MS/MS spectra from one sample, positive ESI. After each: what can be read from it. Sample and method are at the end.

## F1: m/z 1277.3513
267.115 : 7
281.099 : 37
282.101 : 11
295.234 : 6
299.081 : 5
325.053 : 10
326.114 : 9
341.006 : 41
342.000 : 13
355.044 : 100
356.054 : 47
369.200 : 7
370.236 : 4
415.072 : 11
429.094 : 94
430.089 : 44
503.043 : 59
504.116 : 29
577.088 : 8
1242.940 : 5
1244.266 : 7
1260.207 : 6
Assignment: Likely siloxane background ion. This scan alone may not settle the call. (p = 0.93). Elutes at 1562 s.

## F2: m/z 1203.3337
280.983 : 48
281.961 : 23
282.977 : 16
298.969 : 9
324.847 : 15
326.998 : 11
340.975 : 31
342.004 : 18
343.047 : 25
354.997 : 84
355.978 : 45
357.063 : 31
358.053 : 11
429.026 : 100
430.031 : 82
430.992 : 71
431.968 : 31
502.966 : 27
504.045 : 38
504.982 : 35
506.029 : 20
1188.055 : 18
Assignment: Likely siloxane background ion. This scan alone may not settle the call. (p = 0.93). Elutes at 1544 s.

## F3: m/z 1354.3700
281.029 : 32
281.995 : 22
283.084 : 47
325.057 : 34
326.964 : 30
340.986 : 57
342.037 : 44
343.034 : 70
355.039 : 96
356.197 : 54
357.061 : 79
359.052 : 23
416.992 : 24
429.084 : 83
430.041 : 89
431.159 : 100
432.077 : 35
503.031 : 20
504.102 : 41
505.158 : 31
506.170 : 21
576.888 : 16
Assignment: Likely siloxane background ion. This scan alone may not settle the call. (p = 0.93). Elutes at 1581 s.

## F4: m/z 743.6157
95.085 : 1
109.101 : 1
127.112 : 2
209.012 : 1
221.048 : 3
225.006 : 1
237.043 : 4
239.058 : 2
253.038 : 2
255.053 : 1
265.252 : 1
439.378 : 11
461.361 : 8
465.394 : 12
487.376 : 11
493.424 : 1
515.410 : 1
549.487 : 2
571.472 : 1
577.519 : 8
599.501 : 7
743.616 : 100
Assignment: Tentative composition C45H84NaO6+. Elutes at 1559 s.
Peak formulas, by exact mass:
  m/z 743.616 C45H84NaO6+ precursor
  m/z 599.501 C37H68NaO4+
  m/z 577.519 C37H69O4+
  m/z 487.376 C29H52NaO4+
  m/z 465.394 C29H53O4+
  m/z 461.361 C27H50NaO4+
  m/z 439.378 C27H51O4+
  m/z 265.252 C18H33O+
  m/z 127.112 C8H15O+
  m/z 109.101 C8H13+
  m/z 95.085 C7H11+

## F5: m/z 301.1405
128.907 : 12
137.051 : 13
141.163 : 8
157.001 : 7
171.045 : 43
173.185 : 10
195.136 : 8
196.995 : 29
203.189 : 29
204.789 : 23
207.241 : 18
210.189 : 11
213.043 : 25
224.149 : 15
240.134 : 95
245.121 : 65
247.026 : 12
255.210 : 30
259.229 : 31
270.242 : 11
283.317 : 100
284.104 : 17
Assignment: Tentative composition C16H22NaO4+. Elutes at 1574 s.

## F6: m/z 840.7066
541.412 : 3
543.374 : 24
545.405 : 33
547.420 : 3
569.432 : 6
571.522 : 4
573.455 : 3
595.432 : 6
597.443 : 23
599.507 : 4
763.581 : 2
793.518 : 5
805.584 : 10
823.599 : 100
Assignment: Tentative composition C53H94NO6+. Some main peaks are unassigned, so the spectrum may be mixed. Elutes at 1541 s.

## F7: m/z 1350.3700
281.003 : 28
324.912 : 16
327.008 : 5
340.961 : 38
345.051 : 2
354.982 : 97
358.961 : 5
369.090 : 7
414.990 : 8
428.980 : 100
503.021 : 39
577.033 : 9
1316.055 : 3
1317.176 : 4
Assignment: Likely siloxane background ion. This scan alone may not settle the call. (p = 0.93). Elutes at 1580 s.

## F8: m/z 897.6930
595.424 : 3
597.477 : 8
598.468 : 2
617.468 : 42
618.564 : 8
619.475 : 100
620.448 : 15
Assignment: Ion formula C57H94NaO6+; adduct and structure open. This scan alone may not settle the call. Elutes at 1554 s.

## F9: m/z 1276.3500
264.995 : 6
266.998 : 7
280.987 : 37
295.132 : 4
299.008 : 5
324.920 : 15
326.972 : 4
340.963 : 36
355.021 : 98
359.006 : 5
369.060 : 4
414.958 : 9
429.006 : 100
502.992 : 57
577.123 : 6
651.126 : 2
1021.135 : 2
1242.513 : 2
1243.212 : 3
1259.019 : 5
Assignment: Likely siloxane background ion. This scan alone may not settle the call. (p = 0.93). Elutes at 1563 s.

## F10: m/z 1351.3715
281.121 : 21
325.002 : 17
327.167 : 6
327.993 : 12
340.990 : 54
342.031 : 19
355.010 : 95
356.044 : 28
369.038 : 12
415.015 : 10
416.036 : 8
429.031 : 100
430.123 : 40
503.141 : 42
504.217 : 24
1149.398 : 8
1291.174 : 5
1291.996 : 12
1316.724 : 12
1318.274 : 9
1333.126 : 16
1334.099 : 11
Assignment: Likely siloxane background ion. This scan alone may not settle the call. (p = 0.93). Elutes at 1590 s.

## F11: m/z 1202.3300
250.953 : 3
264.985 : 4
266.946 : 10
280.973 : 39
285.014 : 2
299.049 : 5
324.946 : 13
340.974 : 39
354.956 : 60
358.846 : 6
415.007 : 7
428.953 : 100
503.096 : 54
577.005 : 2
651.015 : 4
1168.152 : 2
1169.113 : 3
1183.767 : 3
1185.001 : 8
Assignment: Likely siloxane background ion. This scan alone may not settle the call. (p = 0.93). Elutes at 1551 s.

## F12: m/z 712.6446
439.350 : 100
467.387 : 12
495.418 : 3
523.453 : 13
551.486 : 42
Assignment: Ion formula C43H86NO6+; adduct and structure open. This scan alone may not settle the call. Some main peaks are unassigned, so the spectrum may be mixed. Elutes at 1556 s.

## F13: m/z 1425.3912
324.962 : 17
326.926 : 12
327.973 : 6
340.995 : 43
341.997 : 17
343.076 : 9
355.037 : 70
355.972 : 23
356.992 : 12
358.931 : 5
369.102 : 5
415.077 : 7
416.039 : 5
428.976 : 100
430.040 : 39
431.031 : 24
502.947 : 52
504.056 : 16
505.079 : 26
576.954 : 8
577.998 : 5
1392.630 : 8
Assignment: Likely siloxane background ion. This scan alone may not settle the call. (p = 0.93). Elutes at 1596 s.

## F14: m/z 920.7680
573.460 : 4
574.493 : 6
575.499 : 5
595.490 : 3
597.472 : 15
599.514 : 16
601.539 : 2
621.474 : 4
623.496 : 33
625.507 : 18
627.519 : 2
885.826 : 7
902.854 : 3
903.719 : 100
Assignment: Tentative composition C59H102NO6+. This scan alone may not settle the call. Some main peaks are unassigned, so the spectrum may be mixed. Elutes at 1587 s.

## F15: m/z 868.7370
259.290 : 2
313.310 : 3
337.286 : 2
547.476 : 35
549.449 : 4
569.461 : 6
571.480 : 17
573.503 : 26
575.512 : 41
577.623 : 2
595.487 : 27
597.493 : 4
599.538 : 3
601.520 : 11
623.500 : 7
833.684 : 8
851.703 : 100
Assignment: Ion formula C55H98NO6+; adduct and structure open. Elutes at 1591 s.

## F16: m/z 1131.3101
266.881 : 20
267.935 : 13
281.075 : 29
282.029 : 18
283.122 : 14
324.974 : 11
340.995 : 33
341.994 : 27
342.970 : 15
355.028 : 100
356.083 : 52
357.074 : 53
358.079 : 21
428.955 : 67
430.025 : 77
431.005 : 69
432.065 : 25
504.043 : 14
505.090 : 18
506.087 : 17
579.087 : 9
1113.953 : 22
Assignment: Likely siloxane background ion. This scan alone may not settle the call. (p = 0.93). Elutes at 1533 s.

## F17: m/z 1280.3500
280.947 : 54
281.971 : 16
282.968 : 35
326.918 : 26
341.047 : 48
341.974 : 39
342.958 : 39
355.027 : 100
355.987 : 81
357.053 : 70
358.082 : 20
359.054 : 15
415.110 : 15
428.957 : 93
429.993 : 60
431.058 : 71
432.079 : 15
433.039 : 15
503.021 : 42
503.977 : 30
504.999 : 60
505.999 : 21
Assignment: Likely siloxane background ion. This scan alone may not settle the call. (p = 0.93). Elutes at 1563 s.

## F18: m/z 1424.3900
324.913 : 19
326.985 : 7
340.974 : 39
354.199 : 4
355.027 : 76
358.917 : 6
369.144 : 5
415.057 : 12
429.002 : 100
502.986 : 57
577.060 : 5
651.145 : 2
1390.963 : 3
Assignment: Likely siloxane background ion. This scan alone may not settle the call. (p = 0.93). Elutes at 1596 s.

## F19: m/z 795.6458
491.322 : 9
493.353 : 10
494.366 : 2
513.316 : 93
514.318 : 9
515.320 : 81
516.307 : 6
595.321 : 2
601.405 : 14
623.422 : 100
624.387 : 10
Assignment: Tentative composition C49H88NaO6+. This scan alone may not settle the call. Elutes at 1561 s.

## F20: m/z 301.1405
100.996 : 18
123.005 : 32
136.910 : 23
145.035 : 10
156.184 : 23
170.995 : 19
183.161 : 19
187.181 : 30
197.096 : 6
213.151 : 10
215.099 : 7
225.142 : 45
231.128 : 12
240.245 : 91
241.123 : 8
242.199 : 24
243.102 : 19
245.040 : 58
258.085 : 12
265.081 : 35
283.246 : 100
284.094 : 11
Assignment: Tentative composition C16H22NaO4+. This scan alone may not settle the call. Elutes at 1541 s.

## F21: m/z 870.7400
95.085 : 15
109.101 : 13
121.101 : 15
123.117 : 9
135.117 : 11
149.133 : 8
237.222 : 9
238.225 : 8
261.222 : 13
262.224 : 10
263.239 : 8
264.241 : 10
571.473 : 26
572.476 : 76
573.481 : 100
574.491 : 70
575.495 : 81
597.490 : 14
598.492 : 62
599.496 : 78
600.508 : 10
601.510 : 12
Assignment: Fragments with one fitting formula: 149.133 C11H17+, 135.117 C10H15+, 123.117 C9H15+, 121.101 C9H13+, 109.101 C8H13+, 95.085 C7H11+. Elutes at 1575 s.

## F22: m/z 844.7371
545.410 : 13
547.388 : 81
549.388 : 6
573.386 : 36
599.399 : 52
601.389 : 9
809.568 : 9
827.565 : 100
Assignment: Ion formula C53H98NO6+; adduct and structure open. This scan alone may not settle the call. Some main peaks are unassigned, so the spectrum may be mixed. Elutes at 1598 s.

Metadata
Organism or sample type: Homo sapiens
Acquired on: LTQ Velos ETD
Study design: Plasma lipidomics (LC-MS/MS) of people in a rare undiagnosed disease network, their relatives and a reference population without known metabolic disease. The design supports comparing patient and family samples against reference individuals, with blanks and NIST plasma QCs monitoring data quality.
Method: LC-MS/MS lipidomics positive mode
Clinical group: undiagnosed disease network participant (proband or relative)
Material: blood plasma
Title: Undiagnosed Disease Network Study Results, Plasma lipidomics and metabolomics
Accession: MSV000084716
